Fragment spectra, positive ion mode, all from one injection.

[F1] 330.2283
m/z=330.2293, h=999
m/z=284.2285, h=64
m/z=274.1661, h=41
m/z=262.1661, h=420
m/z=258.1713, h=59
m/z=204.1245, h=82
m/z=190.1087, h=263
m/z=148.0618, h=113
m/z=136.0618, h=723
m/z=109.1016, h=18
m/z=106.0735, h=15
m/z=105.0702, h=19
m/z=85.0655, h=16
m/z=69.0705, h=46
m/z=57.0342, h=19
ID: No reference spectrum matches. No formula scored well. Mass differences fit C5H8 to 262.1661. Low-mass fragments fit 148.0618 C6H6N5+, 136.0618 C5H6N5+, 69.0705 C5H9+. Elutes at 3.3 min.

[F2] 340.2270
m/z=340.2271, h=999, ann=precursor
m/z=297.1718, h=11
m/z=296.1649, h=7
m/z=226.1589, h=60, ann=C16H20N+ (C6H10O2 lost)
m/z=224.1426, h=8
m/z=196.1121, h=7
m/z=192.1748, h=246, ann=C13H22N+ (C9H8O2 lost)
m/z=162.1285, h=6
m/z=149.1200, h=10
m/z=149.0597, h=10, ann=C9H9O2+ (C13H21N lost)
m/z=144.0807, h=6
m/z=131.0493, h=99, ann=C9H7O+
m/z=121.0650, h=8
m/z=107.0495, h=96, ann=C7H7O+
m/z=105.0702, h=10, ann=C8H9+
m/z=103.0546, h=116, ann=C8H7+
m/z=85.0536, h=10
m/z=79.0548, h=22, ann=C6H7+
ID: Ion formula probably C22H30NO2+. Elutes at 3.3 min.

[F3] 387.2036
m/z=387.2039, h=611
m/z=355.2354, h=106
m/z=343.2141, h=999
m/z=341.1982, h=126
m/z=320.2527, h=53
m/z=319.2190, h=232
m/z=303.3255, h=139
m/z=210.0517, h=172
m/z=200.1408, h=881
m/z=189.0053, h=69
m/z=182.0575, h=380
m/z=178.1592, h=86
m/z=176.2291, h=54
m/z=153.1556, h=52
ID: Ion formula C23H28N2NaO2+; adduct and structure open. Another ion of the same compound would help confirm this. Elutes at 3.3 min.

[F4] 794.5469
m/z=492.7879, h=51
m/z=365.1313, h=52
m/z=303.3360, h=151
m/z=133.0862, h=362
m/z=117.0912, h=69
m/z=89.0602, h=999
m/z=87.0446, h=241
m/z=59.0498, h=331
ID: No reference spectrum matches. No formula scored well. Low-mass fragments fit 133.0862 C6H13O3+, 117.0912 C6H13O2+, 89.0602 C4H9O2+, 87.0446 C4H7O2+. Elutes at 3.4 min.

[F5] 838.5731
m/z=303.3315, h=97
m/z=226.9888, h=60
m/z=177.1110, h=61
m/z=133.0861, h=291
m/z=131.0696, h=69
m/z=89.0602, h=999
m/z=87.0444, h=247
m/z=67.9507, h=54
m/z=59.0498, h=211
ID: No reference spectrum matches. No formula scored well. Low-mass fragments fit 133.0861 C6H13O3+, 89.0602 C4H9O2+, 87.0444 C4H7O2+, 59.0498 C3H7O+. Elutes at 3.4 min.

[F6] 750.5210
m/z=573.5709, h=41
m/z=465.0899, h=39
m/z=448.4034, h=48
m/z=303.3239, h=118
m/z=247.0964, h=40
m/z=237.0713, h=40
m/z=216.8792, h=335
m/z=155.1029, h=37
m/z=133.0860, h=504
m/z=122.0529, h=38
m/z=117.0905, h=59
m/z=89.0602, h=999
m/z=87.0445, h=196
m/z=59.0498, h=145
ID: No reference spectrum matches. No formula scored well. Low-mass fragments fit 133.0860 C6H13O3+, 89.0602 C4H9O2+, 87.0445 C4H7O2+, 59.0498 C3H7O+. Elutes at 3.4 min.

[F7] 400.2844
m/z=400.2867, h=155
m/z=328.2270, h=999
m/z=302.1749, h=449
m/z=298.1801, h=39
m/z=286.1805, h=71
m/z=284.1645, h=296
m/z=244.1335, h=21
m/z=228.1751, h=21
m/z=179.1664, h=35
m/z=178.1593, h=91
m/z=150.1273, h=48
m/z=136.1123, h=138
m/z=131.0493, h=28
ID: Ion formula C25H38NO3+; adduct and structure open. Elutes at 3.4 min.

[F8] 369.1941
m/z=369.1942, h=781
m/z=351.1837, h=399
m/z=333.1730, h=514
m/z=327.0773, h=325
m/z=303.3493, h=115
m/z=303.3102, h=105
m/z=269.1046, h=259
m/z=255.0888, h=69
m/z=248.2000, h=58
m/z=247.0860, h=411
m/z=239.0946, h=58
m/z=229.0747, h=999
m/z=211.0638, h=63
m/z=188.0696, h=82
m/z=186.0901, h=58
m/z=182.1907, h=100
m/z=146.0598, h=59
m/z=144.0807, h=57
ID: Reads as metal adduct ion. Elutes at 3.5 min.

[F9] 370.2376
m/z=370.2379, h=999, ann=precursor
m/z=312.1602, h=43, ann=C19H22NO3+ (C4H10 lost)
m/z=310.1808, h=27, ann=C20H24NO2+ (C3H8O lost)
m/z=300.2317, h=33
m/z=298.2178, h=65, ann=C20H28NO+ (C3H4O2 lost)
m/z=269.1772, h=17, ann=C18H23NO+•
m/z=264.1705, h=92
m/z=222.1855, h=165, ann=C14H24NO+ (C9H8O2 lost)
m/z=218.9677, h=31
m/z=218.9435, h=24
m/z=190.1589, h=144, ann=C13H20N+ (C10H12O3 lost)
m/z=131.0490, h=74, ann=C9H7O+
m/z=120.0810, h=38, ann=C8H10N+
m/z=107.0494, h=67, ann=C7H7O+
m/z=105.0700, h=40, ann=C8H9+
m/z=103.0546, h=89, ann=C8H7+
m/z=91.0547, h=20, ann=C7H7+
m/z=79.0544, h=21, ann=C6H7+
ID: Ion formula probably C23H32NO3+. Elutes at 3.5 min.

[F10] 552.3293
m/z=552.3262, h=31, ann=precursor
m/z=303.3488, h=37
m/z=303.3110, h=54
m/z=184.0734, h=999, ann=C5H15NO4P+
m/z=124.9999, h=93, ann=C2H6O4P+
m/z=104.1074, h=677, ann=C5H14NO+
m/z=86.0969, h=246, ann=C5H12N+
m/z=83.0592, h=23
m/z=63.9399, h=25
m/z=60.0814, h=76, ann=C3H10N+
m/z=55.0780, h=21
ID: A weak lead: LPC 18:2;O2, C26H50NO9P, [M+H]+. Elutes at 3.5 min.

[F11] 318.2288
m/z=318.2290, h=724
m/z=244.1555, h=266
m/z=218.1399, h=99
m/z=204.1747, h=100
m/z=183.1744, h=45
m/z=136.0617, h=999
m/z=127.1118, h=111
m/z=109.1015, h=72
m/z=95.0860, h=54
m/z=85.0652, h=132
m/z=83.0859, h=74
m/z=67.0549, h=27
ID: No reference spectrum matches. Ranked ion formulas (unconfirmed): C17H28N5O+, score 0.69. Top candidate: [M+H]+ of C17H27N5O. Under C17H28N5O+: fragment formulas: 244.1555 C13H18N5+, 218.1399 C11H16N5+, 204.1747 C14H22N+, 183.1744 C12H23O+, 136.0617 C5H6N5+, 127.1118 C8H15O+, 109.1015 C8H13+, 95.0860 C7H11+, 85.0652 C5H9O+, 83.0859 C6H11+. Elutes at 3.6 min.

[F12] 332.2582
m/z=332.2585, h=999, ann=precursor
m/z=232.2059, h=410, ann=C16H26N+ (C5H8O2 lost)
m/z=218.2352, h=35
m/z=218.1909, h=13
m/z=206.1035, h=129
m/z=176.1433, h=37, ann=C12H18N+ (C9H16O2 lost)
m/z=164.0930, h=21
m/z=164.0576, h=12
m/z=162.1275, h=18, ann=C11H16N+ (C10H18O2 lost)
m/z=152.0565, h=23
m/z=149.1195, h=23
m/z=148.1116, h=14
m/z=136.0615, h=50
m/z=121.0651, h=16
m/z=109.0449, h=12
m/z=105.0702, h=11
m/z=91.0546, h=33, ann=C7H7+
m/z=70.0406, h=17
ID: Ion formula probably C21H34NO2+. Elutes at 3.6 min.

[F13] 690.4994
m/z=359.6790, h=53
m/z=303.3402, h=64
m/z=219.0815, h=155, ann=C16H11O+
m/z=219.0580, h=108
m/z=133.0859, h=102, ann=C6H13O3+
m/z=117.0911, h=234, ann=C6H13O2+
m/z=115.0756, h=60, ann=C6H11O2+
m/z=101.0599, h=75, ann=C5H9O2+
m/z=89.9744, h=57
m/z=89.0600, h=62, ann=C4H9O2+
m/z=75.0444, h=87, ann=C3H7O2+
m/z=73.0289, h=68, ann=C3H5O2+
m/z=59.0499, h=999, ann=C3H7O+
m/z=57.0341, h=223, ann=C3H5O+
ID: Ion formula probably C33H72NO13+. This spectrum alone may not be enough to confirm it. Elutes at 3.7 min.

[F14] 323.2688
m/z=323.2714, h=999, ann=precursor
m/z=277.2717, h=34
m/z=237.2335, h=18, ann=C15H29N2+ (C4H6O2 lost)
m/z=223.2178, h=21, ann=C14H27N2+ (C5H8O2 lost)
m/z=219.0761, h=29
m/z=209.2008, h=121
m/z=207.1942, h=8
m/z=192.1765, h=9
m/z=180.1747, h=182, ann=C12H22N+ (C7H13NO2 lost)
m/z=152.1308, h=19
m/z=150.1271, h=16
m/z=144.0807, h=367, ann=C10H10N+ (C9H25NO2 lost)
m/z=91.0543, h=12
m/z=89.8939, h=9
m/z=84.0807, h=8
m/z=81.0705, h=10
m/z=69.0704, h=15, ann=C5H9+
ID: Ion formula probably C19H35N2O2+. A better scan would help confirm this. Elutes at 3.7 min.

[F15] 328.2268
m/z=328.2262, h=999, ann=precursor
m/z=298.1818, h=108, ann=C19H24NO2+ (C2H6 lost)
m/z=282.2221, h=98, ann=C20H28N+ (CH2O2 lost)
m/z=208.2055, h=60
m/z=208.1332, h=57, ann=C12H18NO2+ (C9H12 lost)
m/z=179.1668, h=225
m/z=178.1590, h=291, ann=C12H20N+ (C9H10O2 lost)
m/z=164.1432, h=98, ann=C11H18N+ (C10H12O2 lost)
m/z=163.1480, h=196, ann=C12H19+ (C9H11NO2 lost)
m/z=150.1279, h=227, ann=C10H16N+ (C11H14O2 lost)
m/z=136.1122, h=265, ann=C9H14N+ (C12H16O2 lost)
m/z=121.1012, h=96, ann=C9H13+
m/z=121.0647, h=121, ann=C8H9O+
m/z=107.0857, h=82, ann=C8H11+
m/z=105.0702, h=158, ann=C8H9+
m/z=103.0546, h=76, ann=C8H7+
m/z=93.0701, h=65, ann=C7H9+
m/z=91.0546, h=68, ann=C7H7+
ID: Ion C21H30NO2+, likely [M+H]+ of C21H29NO2; structure open. Likely class: Carboxylic acids and derivatives. Elutes at 3.7 min.

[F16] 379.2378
m/z=379.2375, h=999, ann=precursor
m/z=347.2682, h=20
m/z=338.1174, h=35
m/z=303.3212, h=37
m/z=297.0892, h=32
m/z=265.1700, h=254, ann=C18H21N2+ (C6H10O2 lost)
m/z=241.0263, h=17
m/z=236.1748, h=21
m/z=235.1209, h=27
m/z=231.1847, h=30
m/z=216.8787, h=126
m/z=192.1752, h=37, ann=C13H22N+ (C11H9NO2 lost)
m/z=87.0626, h=17
m/z=69.0705, h=21, ann=C5H9+
ID: Ion formula C24H31N2O2+; adduct and structure open. Likely class: Indoles and derivatives. A better scan would help confirm this. Elutes at 3.7 min.

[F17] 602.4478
m/z=506.8571, h=50
m/z=382.0368, h=48
m/z=303.3525, h=99
m/z=303.3132, h=90
m/z=161.1171, h=90, ann=C8H17O3+
m/z=117.0913, h=140, ann=C6H13O2+
m/z=103.0756, h=442, ann=C5H11O2+
m/z=59.0498, h=999, ann=C3H7O+
ID: Ion C29H64NO11+, likely [M+NH4]+ of C29H60O11; structure open. Elutes at 3.7 min.
Ranked candidates for C29H60O11 [M+NH4]+: 13% CC(O)COC(C)COC(C)COC(C)COC(C)COC(C)COC(C)COC(C)COC(C)COCCO (in silico) | 9% CC(CO)OCC(C)OCC(C)OCC(C)OCC(C)OCC(C)OCC(C)OCC(C)OCC(C)OCCO (in silico) | 4% CCOCC(O)COC(C)COC(C)COC(C)COC(C)COC(C)COC(C)COC(C)COC(C)CO | 74% something else

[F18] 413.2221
m/z=413.2218, h=204, ann=precursor
m/z=284.1635, h=27
m/z=265.1700, h=27
m/z=226.1588, h=999, ann=C16H20N+ (C11H9NO2 lost)
m/z=217.2456, h=27
m/z=199.0868, h=21
m/z=188.0705, h=280, ann=C11H10NO2+
m/z=170.0598, h=23
m/z=146.0600, h=325, ann=C9H8NO+
m/z=144.0806, h=57, ann=C10H10N+
m/z=118.0655, h=33
ID: Ion C27H29N2O2+, likely [M+H]+ of C27H28N2O2; structure open. Elutes at 3.8 min.
Ranked candidates for C27H28N2O2 [M+H]+: 16% O=C(O)C(Cc1c[nH]c2ccccc12)NCCCC(c1ccccc1)c1ccccc1 (in silico) | 84% something else

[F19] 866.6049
m/z=375.6903, h=64
m/z=303.3300, h=183
m/z=133.0862, h=376, ann=C6H13O3+
m/z=117.0914, h=89, ann=C6H13O2+
m/z=89.0601, h=999, ann=C4H9O2+
m/z=87.0444, h=156, ann=C4H7O2+
m/z=86.9294, h=57
ID: [M+NH4]+ of C41H84O17; a weak lead is CCCCCCCCCOCCOCCOCCOCCOCCOCCOCCOCCOCCOCCOCCOCCOCCOCCOCCOCCO or something close to it. Elutes at 3.8 min.
Ranked candidates for C41H84O17 [M+NH4]+: 41% CCCCCCCCCOCCOCCOCCOCCOCCOCCOCCOCCOCCOCCOCCOCCOCCOCCOCCOCCO | 59% something else

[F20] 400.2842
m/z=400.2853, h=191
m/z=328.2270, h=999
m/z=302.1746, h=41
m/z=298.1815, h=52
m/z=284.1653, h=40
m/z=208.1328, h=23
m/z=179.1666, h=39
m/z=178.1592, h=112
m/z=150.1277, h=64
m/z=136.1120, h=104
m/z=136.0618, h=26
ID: Ion formula C25H38NO3+; adduct and structure open. Elutes at 3.8 min.

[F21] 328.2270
m/z=328.2265, h=999, ann=precursor
m/z=298.1811, h=117, ann=C19H24NO2+ (C2H6 lost)
m/z=284.1659, h=69, ann=C18H22NO2+ (C3H8 lost)
m/z=282.2223, h=66, ann=C20H28N+ (CH2O2 lost)
m/z=208.2056, h=167, ann=C14H26N+ (C7H4O2 lost)
m/z=208.1333, h=82, ann=C12H18NO2+ (C9H12 lost)
m/z=179.1667, h=213
m/z=178.1589, h=305, ann=C12H20N+ (C9H10O2 lost)
m/z=164.1432, h=146, ann=C11H18N+ (C10H12O2 lost)
m/z=163.1482, h=176, ann=C12H19+ (C9H11NO2 lost)
m/z=150.1277, h=275, ann=C10H16N+ (C11H14O2 lost)
m/z=136.1121, h=296, ann=C9H14N+ (C12H16O2 lost)
m/z=121.1014, h=123, ann=C9H13+
m/z=121.0650, h=339, ann=C8H9O+
m/z=107.0858, h=99, ann=C8H11+
m/z=105.0701, h=136, ann=C8H9+
m/z=103.0544, h=69, ann=C8H7+
m/z=93.0703, h=97, ann=C7H9+
ID: Ion C21H30NO2+, likely [M+H]+ of C21H29NO2; structure open. Likely class: Carboxylic acids and derivatives. Elutes at 3.8 min.

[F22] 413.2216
m/z=413.2221, h=999, ann=precursor
m/z=386.2814, h=28
m/z=303.3370, h=25
m/z=265.1698, h=254, ann=C18H21N2+ (C9H8O2 lost)
m/z=236.1305, h=17
m/z=235.1244, h=18, ann=C16H15N2+ (C11H14O2 lost)
m/z=226.1589, h=444, ann=C16H20N+ (C11H9NO2 lost)
m/z=226.1337, h=17
m/z=217.1002, h=105
m/z=209.1287, h=19, ann=C11H17N2O2+
m/z=194.1539, h=19, ann=C12H20NO+
m/z=188.0706, h=248, ann=C11H10NO2+
m/z=146.0601, h=147, ann=C9H8NO+
m/z=144.0800, h=33
m/z=132.0809, h=44, ann=C9H10N+
m/z=131.0492, h=29, ann=C9H7O+
m/z=107.0492, h=69, ann=C7H7O+
m/z=103.0547, h=72, ann=C8H7+
ID: Ion formula probably C27H29N2O2+. A better scan would help confirm this. Elutes at 3.9 min.
Ranked candidates for C27H28N2O2 [M+H]+: 10% O=C(O)C(Cc1c[nH]c2ccccc12)NCCCC(c1ccccc1)c1ccccc1 (in silico) | 90% something else

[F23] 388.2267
m/z=388.2267, h=999, ann=precursor
m/z=290.1753, h=60
m/z=266.0512, h=30
m/z=240.1745, h=425, ann=C17H22N+ (C9H8O2 lost)
m/z=214.9750, h=26
m/z=136.0616, h=71
m/z=131.0491, h=213, ann=C9H7O+
m/z=121.0651, h=55, ann=C8H9O+
m/z=107.0496, h=205, ann=C7H7O+
m/z=105.0699, h=32, ann=C8H9+
m/z=103.0545, h=245, ann=C8H7+
m/z=79.0546, h=68, ann=C6H7+
ID: Ion formula probably C26H30NO2+. Elutes at 3.9 min.

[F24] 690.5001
m/z=507.9045, h=58
m/z=314.7048, h=52
m/z=303.3260, h=147
m/z=249.1688, h=58
m/z=163.8943, h=49
m/z=133.0860, h=999, ann=C6H13O3+
m/z=117.0914, h=94, ann=C6H13O2+
m/z=89.0602, h=858, ann=C4H9O2+
m/z=87.0442, h=84, ann=C4H7O2+
m/z=59.0498, h=291, ann=C3H7O+
ID: Ion formula probably C33H72NO13+. Elutes at 3.9 min.

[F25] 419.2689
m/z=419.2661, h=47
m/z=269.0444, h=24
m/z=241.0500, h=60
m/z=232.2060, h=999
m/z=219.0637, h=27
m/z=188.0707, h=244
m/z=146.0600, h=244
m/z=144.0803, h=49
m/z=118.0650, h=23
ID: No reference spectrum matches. Ranked ion formulas (unconfirmed): C27H35N2O2+, score 0.85. Top candidate: [M+H]+ of C27H34N2O2. Under C27H35N2O2+: assigned ions: 232.2060 C16H26N+, 188.0707 C11H10NO2+, 146.0600 C9H8NO+, 144.0803 C10H10N+. Elutes at 3.9 min.

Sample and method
Source: Staphylococcus
Acquired on: Q Exactive HF
Preparation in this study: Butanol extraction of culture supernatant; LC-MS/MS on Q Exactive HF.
Medium: BM
Study: Staphylococcus epidermidis antimicrobial peptides and heterologous BGC knockout
Accession: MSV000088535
